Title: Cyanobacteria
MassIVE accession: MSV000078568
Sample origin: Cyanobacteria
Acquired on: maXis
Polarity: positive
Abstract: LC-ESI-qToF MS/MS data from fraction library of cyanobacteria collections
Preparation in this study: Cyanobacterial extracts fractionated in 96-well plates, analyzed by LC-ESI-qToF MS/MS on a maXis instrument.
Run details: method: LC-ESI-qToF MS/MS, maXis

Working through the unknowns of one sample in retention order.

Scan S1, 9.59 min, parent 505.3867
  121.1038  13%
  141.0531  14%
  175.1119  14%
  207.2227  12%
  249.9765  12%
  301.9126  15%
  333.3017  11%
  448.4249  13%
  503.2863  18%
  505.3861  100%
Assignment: Ion formula probably C31H53O5+. This scan alone may not settle the call.

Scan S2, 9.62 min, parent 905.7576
  226.9475  17%
  242.2086  12% [C14H28NO2+]
  298.2699  11%
  464.3704  100%
  465.3726  14%
  467.5321  11% [C31H67N2+]
  901.5257  12%
  902.5280  8%
  903.5613  20%
  903.6400  9%
Assignment: Likely formula C26H51NO4 ([2M+Na]+, ion C52H102N2NaO8+). Another ion of the same compound would help confirm this.

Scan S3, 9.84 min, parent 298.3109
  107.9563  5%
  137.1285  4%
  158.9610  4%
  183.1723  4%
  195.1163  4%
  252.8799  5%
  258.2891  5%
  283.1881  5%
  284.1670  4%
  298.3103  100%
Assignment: Ion formula probably C19H40NO+.
